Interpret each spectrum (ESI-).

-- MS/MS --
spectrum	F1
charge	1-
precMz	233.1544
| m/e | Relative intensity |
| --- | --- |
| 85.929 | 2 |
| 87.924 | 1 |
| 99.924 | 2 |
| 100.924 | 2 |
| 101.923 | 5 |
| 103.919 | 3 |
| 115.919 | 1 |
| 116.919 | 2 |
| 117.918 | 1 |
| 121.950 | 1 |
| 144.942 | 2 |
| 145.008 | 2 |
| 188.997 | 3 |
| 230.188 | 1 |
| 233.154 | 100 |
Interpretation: Reads as inorganic or metal-containing ion. RT 850 s. Energy setting: 30.

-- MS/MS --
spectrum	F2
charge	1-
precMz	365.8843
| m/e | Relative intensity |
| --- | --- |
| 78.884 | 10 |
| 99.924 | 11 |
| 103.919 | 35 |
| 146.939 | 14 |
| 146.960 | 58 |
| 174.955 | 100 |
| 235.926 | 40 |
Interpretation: Reads as inorganic or metal-containing ion. RT 857 s. Energy setting: 30.

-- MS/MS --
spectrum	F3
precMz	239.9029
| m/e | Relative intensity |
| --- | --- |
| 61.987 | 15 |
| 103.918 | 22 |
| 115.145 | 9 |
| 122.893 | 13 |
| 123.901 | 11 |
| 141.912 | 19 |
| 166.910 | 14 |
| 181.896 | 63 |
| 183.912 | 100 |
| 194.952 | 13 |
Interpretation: Reads as inorganic or metal-containing ion. RT 859 s. Energy setting: 30.

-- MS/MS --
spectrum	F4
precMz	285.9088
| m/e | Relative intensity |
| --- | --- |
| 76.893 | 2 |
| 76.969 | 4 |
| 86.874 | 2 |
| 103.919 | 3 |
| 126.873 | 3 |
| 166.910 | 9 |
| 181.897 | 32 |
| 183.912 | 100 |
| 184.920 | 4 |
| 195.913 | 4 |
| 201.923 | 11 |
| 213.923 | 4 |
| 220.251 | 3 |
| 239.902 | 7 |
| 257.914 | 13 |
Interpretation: Reads as inorganic or metal-containing ion. RT 860 s. Energy setting: 30.

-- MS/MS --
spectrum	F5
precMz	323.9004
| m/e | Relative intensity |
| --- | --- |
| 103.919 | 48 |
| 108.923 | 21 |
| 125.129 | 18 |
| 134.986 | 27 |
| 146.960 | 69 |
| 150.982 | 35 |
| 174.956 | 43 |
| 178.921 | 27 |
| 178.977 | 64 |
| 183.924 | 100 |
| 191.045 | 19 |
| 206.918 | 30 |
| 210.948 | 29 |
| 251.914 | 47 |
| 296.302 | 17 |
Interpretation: Reads as inorganic or metal-containing ion. RT 848 s. Energy setting: 30.

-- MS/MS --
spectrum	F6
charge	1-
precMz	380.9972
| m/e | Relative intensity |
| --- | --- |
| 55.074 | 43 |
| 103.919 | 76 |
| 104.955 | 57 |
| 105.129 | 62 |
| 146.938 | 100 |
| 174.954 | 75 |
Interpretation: Reads as inorganic or metal-containing ion. RT 842 s. Energy setting: 30.

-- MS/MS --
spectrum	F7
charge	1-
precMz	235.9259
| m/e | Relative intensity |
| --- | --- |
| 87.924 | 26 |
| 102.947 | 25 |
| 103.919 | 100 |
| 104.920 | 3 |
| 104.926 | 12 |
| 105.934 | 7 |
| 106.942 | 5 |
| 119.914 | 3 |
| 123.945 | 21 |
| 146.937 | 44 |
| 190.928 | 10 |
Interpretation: Reads as inorganic or metal-containing ion. RT 848 s. Energy setting: 30.

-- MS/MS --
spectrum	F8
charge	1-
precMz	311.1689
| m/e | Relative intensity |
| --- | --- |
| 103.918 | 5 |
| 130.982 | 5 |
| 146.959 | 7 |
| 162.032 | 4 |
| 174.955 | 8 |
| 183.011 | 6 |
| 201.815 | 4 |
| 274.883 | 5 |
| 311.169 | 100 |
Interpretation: Best ion formula, uncertain: C17H27O3S-. The call may need more than this one scan. RT 850 s. Energy setting: 30.

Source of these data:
Species named by the depositors: Reticulitermes speratus
MS platform: Q Exactive
Run details: organism: Reticulitermes speratus; isolate: KF_MT552; tissue: King food
Accession: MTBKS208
